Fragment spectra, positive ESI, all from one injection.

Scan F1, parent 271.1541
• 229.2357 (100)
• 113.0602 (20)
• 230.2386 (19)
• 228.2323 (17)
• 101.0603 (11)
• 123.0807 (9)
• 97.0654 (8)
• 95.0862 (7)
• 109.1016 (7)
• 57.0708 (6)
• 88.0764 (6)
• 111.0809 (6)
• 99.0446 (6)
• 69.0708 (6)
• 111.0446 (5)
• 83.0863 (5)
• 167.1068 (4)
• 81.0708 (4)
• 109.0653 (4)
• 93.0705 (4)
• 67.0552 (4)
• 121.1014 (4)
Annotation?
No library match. Formula: undetermined. By mass alone: 88.0764 C4H10NO+, 83.0863 C6H11+, 69.0708 C5H9+, 57.0708 C4H9+. It comes off at 687 s.

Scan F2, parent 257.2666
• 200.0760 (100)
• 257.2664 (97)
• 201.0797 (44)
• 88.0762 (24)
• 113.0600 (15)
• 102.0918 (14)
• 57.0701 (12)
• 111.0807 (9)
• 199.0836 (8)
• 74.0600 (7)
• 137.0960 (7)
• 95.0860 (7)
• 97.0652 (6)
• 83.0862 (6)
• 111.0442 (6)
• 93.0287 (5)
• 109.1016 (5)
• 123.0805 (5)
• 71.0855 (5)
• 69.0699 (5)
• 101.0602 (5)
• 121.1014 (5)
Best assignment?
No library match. Formula: undetermined. By mass alone: 57.0701 C4H9+. It comes off at 695 s.

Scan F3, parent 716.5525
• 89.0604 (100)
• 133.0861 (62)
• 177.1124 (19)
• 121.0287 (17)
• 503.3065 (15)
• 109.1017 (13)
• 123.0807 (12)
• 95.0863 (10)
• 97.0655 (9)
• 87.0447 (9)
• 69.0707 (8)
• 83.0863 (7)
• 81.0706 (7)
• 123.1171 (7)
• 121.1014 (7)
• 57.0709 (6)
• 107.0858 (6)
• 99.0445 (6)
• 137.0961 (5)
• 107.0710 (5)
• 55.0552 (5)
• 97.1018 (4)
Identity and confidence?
Best ion formula, uncertain: C36H78NO12+. It comes off at 696 s.
Chance of each structure for C36H74O12 [M+NH4]+: CCCCCCCCCCCCCCOCCOCCOCCOCCOCCOCCOCCOCCOCCOCCOCCO, p=0.15; not listed, p=0.85
Peaks: 503.3065 C22H47O12+; 177.1124 C8H17O4+; 133.0861 C6H13O3+; 121.0287 C7H5O2+; 109.1017 C8H13+; 107.0858 C8H11+; 107.0710 C4H11O3+; 99.0445 C5H7O2+; 97.1018 C7H13+; 97.0655 C6H9O+; 95.0863 C7H11+; 89.0604 C4H9O2+; 87.0447 C4H7O2+; 83.0863 C6H11+; 81.0706 C6H9+; 69.0707 C5H9+; 57.0709 C4H9+; 55.0552 C4H7+

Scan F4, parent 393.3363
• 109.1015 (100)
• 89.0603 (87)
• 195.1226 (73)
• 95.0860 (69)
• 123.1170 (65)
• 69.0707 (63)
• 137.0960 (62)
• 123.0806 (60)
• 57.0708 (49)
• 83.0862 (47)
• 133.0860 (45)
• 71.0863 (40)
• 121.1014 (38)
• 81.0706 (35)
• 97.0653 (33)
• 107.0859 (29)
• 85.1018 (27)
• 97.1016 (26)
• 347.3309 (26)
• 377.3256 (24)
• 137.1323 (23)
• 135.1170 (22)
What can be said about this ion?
Best ion formula, uncertain: C25H45O3+. It comes off at 705 s.
Peaks: 347.3309 C24H43O+ loss of CH2O2; 137.1323 C10H17+; 109.1015 C8H13+; 107.0859 C8H11+; 97.1016 C7H13+; 97.0653 C6H9O+; 95.0860 C7H11+; 85.1018 C6H13+; 83.0862 C6H11+; 81.0706 C6H9+; 71.0863 C5H11+; 69.0707 C5H9+; 57.0708 C4H9+

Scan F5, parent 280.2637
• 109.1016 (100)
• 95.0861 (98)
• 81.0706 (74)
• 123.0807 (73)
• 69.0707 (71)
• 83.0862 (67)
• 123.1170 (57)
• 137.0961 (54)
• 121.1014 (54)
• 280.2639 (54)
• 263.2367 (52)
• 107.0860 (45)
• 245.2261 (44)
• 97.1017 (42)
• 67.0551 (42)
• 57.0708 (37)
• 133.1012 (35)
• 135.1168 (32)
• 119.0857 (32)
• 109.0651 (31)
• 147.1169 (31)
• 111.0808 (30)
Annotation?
Tentatively the lipid FA 18:2 amide (C18H33NO, [M+H]+). It comes off at 723 s.
Peaks: 280.2639 precursor; 263.2367 C18H31O+ loss of NH3; 245.2261 C18H29+ loss of H2O + NH3; 147.1169 C11H15+ loss of C7H19NO; 133.1012 C10H13+ loss of C8H21NO; 119.0857 C9H11+ loss of C9H23NO; 111.0808 C7H11O+ loss of C11H23N; 109.1016 C8H13+ loss of C10H21NO; 109.0651 C7H9O+ loss of C11H25N; 107.0860 C8H11+ loss of C10H23NO; 97.1017 C7H13+ loss of C11H21NO; 95.0861 C7H11+ loss of C11H23NO; 83.0862 C6H11+ loss of C12H23NO; 81.0706 C6H9+ loss of C12H25NO; 69.0707 C5H9+; 67.0551 C5H7+; 57.0708 C4H9+

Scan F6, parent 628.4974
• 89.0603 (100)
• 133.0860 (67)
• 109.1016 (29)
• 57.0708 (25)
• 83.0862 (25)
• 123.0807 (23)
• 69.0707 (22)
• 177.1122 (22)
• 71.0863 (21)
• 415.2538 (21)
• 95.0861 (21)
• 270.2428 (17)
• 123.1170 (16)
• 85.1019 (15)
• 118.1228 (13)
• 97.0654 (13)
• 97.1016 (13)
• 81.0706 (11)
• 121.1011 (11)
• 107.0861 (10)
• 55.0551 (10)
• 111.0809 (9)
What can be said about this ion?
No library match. Formula: undetermined. By mass alone: 118.1228 C6H16NO+, 97.1016 C7H13+, 89.0603 C4H9O2+, 85.1019 C6H13+, 83.0862 C6H11+, 81.0706 C6H9+, 71.0863 C5H11+, 69.0707 C5H9+, 57.0708 C4H9+, 55.0551 C4H7+. It comes off at 730 s.

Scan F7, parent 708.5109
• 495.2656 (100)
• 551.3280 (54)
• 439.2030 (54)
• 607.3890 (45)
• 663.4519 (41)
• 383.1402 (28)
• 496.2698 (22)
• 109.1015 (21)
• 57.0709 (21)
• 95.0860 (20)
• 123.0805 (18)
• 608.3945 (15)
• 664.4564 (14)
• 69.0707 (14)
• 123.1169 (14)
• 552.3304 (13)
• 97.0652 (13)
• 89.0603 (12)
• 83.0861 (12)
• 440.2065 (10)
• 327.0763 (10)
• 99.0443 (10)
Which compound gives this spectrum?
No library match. Formula: undetermined. Losses from the precursor: C2H7N to 663.4519. By mass alone: 89.0603 C4H9O2+, 83.0861 C6H11+, 69.0707 C5H9+, 57.0709 C4H9+. It comes off at 743 s.

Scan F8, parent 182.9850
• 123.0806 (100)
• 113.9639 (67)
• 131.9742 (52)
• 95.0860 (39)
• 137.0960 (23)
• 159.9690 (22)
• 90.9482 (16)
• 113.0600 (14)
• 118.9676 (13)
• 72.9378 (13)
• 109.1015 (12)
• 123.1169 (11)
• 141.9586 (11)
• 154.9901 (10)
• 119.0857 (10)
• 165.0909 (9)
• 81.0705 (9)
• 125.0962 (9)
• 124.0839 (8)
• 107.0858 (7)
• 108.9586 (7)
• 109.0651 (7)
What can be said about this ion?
Likely inorganic or metal-containing ion. It comes off at 745 s.

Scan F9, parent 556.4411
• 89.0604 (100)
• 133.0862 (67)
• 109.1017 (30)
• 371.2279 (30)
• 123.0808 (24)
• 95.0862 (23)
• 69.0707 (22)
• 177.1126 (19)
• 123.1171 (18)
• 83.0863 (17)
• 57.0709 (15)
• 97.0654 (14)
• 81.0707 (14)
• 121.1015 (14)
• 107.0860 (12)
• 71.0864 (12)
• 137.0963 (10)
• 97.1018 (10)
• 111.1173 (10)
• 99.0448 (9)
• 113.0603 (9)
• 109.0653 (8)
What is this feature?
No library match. Formula: undetermined. By mass alone: 111.1173 C8H15+, 97.1018 C7H13+, 89.0604 C4H9O2+, 83.0863 C6H11+, 81.0707 C6H9+, 71.0864 C5H11+, 69.0707 C5H9+, 57.0709 C4H9+. It comes off at 751 s.

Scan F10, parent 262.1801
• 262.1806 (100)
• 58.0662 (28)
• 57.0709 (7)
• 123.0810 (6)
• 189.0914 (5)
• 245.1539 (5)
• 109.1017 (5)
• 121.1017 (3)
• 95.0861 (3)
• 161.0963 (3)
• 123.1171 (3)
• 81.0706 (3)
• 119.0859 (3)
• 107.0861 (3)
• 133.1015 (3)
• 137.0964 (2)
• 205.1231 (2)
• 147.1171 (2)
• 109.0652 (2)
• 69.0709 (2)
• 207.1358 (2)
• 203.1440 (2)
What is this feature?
Best ion formula, uncertain: C16H24NO2+. It comes off at 758 s.
Peaks: 262.1806 precursor; 245.1539 C16H21O2+ loss of NH3; 205.1231 C13H17O2+ loss of C3H7N; 203.1440 C14H19O+ loss of C2H5NO; 189.0914 C12H13O2+ loss of C4H11N; 161.0963 C11H13O+ loss of C5H11NO; 147.1171 C11H15+ loss of C5H9NO2; 133.1015 C10H13+ loss of C6H11NO2; 119.0859 C9H11+ loss of C7H13NO2; 109.1017 C8H13+ loss of C8H11NO2; 109.0652 C7H9O+ loss of C9H15NO; 107.0861 C8H11+ loss of C8H13NO2; 95.0861 C7H11+ loss of C9H13NO2; 81.0706 C6H9+ loss of C10H15NO2; 69.0709 C5H9+ loss of C11H15NO2; 58.0662 C3H8N+; 57.0709 C4H9+

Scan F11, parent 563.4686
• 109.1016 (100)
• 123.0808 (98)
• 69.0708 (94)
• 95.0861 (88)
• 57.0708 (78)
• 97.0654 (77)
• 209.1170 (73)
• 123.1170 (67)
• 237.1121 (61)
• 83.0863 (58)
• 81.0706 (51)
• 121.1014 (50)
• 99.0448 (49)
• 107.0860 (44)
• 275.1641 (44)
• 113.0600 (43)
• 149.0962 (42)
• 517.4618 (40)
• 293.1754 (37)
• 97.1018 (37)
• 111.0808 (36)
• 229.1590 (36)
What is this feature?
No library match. Tentative formulas, best first: C35H63O5+, score 0.76. The first would be C35H62O5 as [M+H]+. If C35H63O5+: main product ions: 517.4618 C34H61O3+, 293.1754 C17H25O4+, 275.1641 C17H23O3+, 237.1121 C13H17O4+, 229.1590 C16H21O+, 209.1170 C12H17O3+, 149.0962 C10H13O+, 113.0600 C6H9O2+, 111.0808 C7H11O+, 109.1016 C8H13+, 107.0860 C8H11+, 99.0448 C5H7O2+, 97.1018 C7H13+, 97.0654 C6H9O+, 95.0861 C7H11+, 83.0863 C6H11+, 81.0706 C6H9+, 69.0708 C5H9+, 57.0708 C4H9+. Losses from the precursor: CH2O2 to 517.4618. It comes off at 771 s.

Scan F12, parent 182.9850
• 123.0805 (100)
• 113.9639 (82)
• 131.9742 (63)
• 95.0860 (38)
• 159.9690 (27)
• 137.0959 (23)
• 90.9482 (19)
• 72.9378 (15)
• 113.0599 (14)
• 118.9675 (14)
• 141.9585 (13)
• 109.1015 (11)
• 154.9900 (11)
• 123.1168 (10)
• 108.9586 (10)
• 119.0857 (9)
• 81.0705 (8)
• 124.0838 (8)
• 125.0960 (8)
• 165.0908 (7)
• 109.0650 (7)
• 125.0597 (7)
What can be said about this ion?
Likely inorganic or metal-containing ion. It comes off at 778 s.

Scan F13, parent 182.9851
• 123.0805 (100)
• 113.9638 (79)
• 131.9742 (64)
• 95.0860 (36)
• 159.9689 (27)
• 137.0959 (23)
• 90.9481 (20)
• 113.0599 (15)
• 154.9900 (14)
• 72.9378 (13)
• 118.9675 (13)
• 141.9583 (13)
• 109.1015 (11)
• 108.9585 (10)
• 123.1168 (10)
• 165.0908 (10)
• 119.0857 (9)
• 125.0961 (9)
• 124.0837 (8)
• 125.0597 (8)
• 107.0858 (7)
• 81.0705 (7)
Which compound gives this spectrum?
Likely inorganic or metal-containing ion. It comes off at 814 s.

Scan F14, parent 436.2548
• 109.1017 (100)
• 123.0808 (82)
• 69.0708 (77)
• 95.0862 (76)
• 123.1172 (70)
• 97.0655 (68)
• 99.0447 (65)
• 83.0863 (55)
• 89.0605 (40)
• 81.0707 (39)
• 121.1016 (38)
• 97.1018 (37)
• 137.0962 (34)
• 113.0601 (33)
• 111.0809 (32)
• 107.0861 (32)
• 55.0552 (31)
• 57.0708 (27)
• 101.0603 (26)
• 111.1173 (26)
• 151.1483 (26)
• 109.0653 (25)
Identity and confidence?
C20H38NO9+; most likely C20H34O9 as [M+NH4]+. No structure assigned. It comes off at 831 s.
Peaks: 151.1483 C11H19+; 113.0601 C6H9O2+; 111.1173 C8H15+; 111.0809 C7H11O+; 109.1017 C8H13+; 109.0653 C7H9O+; 107.0861 C8H11+; 101.0603 C5H9O2+; 99.0447 C5H7O2+; 97.1018 C7H13+; 97.0655 C6H9O+; 95.0862 C7H11+; 89.0605 C4H9O2+; 83.0863 C6H11+; 81.0707 C6H9+; 69.0708 C5H9+; 57.0708 C4H9+; 55.0552 C4H7+

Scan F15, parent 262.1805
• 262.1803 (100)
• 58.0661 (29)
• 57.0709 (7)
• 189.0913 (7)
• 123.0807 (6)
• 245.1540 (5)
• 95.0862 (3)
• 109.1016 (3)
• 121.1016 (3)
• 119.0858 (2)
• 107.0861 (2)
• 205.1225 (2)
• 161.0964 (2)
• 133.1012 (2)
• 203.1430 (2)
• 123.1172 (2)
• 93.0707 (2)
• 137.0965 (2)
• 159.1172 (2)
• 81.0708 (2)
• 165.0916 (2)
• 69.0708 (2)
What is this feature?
C16H24NO2+; most likely C16H23NO2 as [M+H]+. No structure assigned. It comes off at 834 s.
Peaks: 262.1803 precursor; 245.1540 C16H21O2+ loss of NH3; 205.1225 C13H17O2+ loss of C3H7N; 203.1430 C14H19O+ loss of C2H5NO; 189.0913 C12H13O2+ loss of C4H11N; 165.0916 C10H13O2+ loss of C6H11N; 161.0964 C11H13O+ loss of C5H11NO; 159.1172 C12H15+ loss of C4H9NO2; 133.1012 C10H13+ loss of C6H11NO2; 119.0858 C9H11+ loss of C7H13NO2; 109.1016 C8H13+ loss of C8H11NO2; 107.0861 C8H11+ loss of C8H13NO2; 95.0862 C7H11+ loss of C9H13NO2; 93.0707 C7H9+ loss of C9H15NO2; 81.0708 C6H9+ loss of C10H15NO2; 69.0708 C5H9+ loss of C11H15NO2; 58.0661 C3H8N+; 57.0709 C4H9+

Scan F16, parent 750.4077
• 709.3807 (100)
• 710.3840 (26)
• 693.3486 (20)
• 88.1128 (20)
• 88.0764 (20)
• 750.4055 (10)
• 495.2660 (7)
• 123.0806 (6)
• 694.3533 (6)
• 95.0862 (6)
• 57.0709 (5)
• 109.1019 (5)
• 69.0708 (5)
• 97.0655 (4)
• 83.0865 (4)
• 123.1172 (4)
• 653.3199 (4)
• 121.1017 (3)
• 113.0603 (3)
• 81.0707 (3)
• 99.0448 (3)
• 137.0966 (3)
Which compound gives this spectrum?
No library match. Tentative formulas, best first: C39H60NO13+, score 0.12. By mass alone: 88.1128 C5H14N+, 88.0764 C4H10NO+, 57.0709 C4H9+. It comes off at 842 s.

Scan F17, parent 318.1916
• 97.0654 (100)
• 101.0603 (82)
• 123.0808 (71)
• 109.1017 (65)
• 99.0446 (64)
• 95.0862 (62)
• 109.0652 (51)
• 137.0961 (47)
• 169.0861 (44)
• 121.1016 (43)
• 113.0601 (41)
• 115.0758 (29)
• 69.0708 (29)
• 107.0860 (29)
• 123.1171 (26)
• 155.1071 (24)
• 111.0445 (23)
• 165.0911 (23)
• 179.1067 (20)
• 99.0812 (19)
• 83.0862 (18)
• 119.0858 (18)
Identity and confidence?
C15H28NO6+; most likely C15H24O6 as [M+NH4]+. No structure assigned. It comes off at 847 s.
Peaks: 169.0861 C9H13O3+ loss of C6H15NO3; 165.0911 C10H13O2+ loss of C5H15NO4; 155.1071 C9H15O2+ loss of C6H13NO4; 119.0858 C9H11+ loss of C6H17NO6; 115.0758 C6H11O2+; 113.0601 C6H9O2+; 111.0445 C6H7O2+; 109.1017 C8H13+; 109.0652 C7H9O+; 107.0860 C8H11+; 101.0603 C5H9O2+; 99.0812 C6H11O+; 99.0446 C5H7O2+; 97.0654 C6H9O+; 95.0862 C7H11+; 83.0862 C6H11+; 69.0708 C5H9+

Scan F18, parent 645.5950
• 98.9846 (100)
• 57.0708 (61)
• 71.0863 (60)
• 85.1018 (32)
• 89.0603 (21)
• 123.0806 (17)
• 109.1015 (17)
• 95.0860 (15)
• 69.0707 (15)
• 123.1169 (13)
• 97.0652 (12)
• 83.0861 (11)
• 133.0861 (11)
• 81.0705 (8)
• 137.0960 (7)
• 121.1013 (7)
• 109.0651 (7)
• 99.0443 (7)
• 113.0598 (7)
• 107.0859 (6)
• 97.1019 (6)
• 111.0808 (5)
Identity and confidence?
C39H82O4P+; most likely C39H81O4P as [M+H]+. No structure assigned. It comes off at 857 s.
Peaks: 111.0808 C7H11O+; 109.1015 C8H13+; 109.0651 C7H9O+; 107.0859 C8H11+; 98.9846 H4O4P+; 97.1019 C7H13+; 97.0652 C6H9O+; 95.0860 C7H11+; 85.1018 C6H13+; 83.0861 C6H11+; 81.0705 C6H9+; 71.0863 C5H11+; 69.0707 C5H9+; 57.0708 C4H9+

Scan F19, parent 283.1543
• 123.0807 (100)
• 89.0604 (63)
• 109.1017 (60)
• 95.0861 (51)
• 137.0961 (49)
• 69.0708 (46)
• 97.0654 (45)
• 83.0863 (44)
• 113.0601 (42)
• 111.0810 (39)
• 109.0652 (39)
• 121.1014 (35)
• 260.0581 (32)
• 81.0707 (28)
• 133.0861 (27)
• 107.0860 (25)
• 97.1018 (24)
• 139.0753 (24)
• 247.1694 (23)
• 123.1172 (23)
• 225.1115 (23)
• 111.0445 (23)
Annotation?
C15H23O5+; most likely C15H22O5 as [M+H]+. No structure assigned. It comes off at 861 s.
Peaks: 225.1115 C12H17O4+ loss of C3H6O; 139.0753 C8H11O2+ loss of C7H12O3; 133.0861 C6H13O3+ loss of C9H10O2; 113.0601 C6H9O2+ loss of C9H14O3; 111.0810 C7H11O+ loss of C8H12O4; 111.0445 C6H7O2+ loss of C9H16O3; 109.1017 C8H13+ loss of C7H10O5; 109.0652 C7H9O+ loss of C8H14O4; 107.0860 C8H11+ loss of C7H12O5; 97.1018 C7H13+ loss of C8H10O5; 97.0654 C6H9O+ loss of C9H14O4; 95.0861 C7H11+ loss of C8H12O5; 89.0604 C4H9O2+ loss of C11H14O3; 83.0863 C6H11+; 81.0707 C6H9+; 69.0708 C5H9+

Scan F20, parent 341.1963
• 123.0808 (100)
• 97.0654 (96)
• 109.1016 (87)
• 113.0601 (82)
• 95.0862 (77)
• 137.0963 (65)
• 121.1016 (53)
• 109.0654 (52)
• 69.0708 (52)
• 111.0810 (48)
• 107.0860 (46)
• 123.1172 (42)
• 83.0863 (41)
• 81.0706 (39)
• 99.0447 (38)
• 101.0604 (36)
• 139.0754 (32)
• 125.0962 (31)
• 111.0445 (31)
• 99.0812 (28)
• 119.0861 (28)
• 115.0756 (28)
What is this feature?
Best ion formula, uncertain: C18H29O6+. It comes off at 866 s.
Peaks: 139.0754 C8H11O2+; 119.0861 C9H11+; 115.0756 C6H11O2+; 113.0601 C6H9O2+; 111.0810 C7H11O+; 111.0445 C6H7O2+; 109.1016 C8H13+; 109.0654 C7H9O+; 107.0860 C8H11+; 101.0604 C5H9O2+; 99.0812 C6H11O+; 99.0447 C5H7O2+; 97.0654 C6H9O+; 95.0862 C7H11+; 83.0863 C6H11+; 81.0706 C6H9+; 69.0708 C5H9+

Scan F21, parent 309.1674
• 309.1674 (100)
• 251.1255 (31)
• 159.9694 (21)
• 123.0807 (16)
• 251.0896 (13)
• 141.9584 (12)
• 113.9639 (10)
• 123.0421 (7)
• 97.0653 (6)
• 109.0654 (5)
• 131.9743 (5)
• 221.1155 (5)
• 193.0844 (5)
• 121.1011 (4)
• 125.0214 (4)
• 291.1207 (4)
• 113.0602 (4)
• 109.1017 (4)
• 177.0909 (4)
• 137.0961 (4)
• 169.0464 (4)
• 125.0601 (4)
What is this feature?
Best ion formula, uncertain: C15H26NaO5+. It comes off at 885 s.
Peaks: 309.1674 precursor; 251.1255 C12H20NaO4+ loss of C3H6O; 251.0896 C11H16NaO5+ loss of C4H10; 193.0844 C9H14NaO3+ loss of C6H12O2; 177.0909 C9H14NaO2+ loss of C6H12O3; 169.0464 C6H10NaO4+ loss of C9H16O; 125.0601 C7H9O2+ loss of C8H17NaO3; 125.0214 C4H6NaO3+ loss of C11H20O2; 123.0421 C5H8NaO2+ loss of C10H18O3; 113.0602 C6H9O2+ loss of C9H17NaO3; 109.1017 C8H13+; 109.0654 C7H9O+; 97.0653 C6H9O+

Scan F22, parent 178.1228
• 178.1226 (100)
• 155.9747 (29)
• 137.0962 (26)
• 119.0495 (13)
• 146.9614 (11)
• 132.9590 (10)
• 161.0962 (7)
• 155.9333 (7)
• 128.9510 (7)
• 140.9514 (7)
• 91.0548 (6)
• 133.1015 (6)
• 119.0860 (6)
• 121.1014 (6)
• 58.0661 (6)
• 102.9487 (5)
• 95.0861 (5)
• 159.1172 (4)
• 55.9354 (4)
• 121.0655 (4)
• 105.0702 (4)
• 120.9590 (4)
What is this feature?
Composition C11H16NO+; not identified further. It comes off at 888 s.

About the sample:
Mass spectrometer: Q Exactive
Run details: method: Pos mode, MS2; run type: blank
Data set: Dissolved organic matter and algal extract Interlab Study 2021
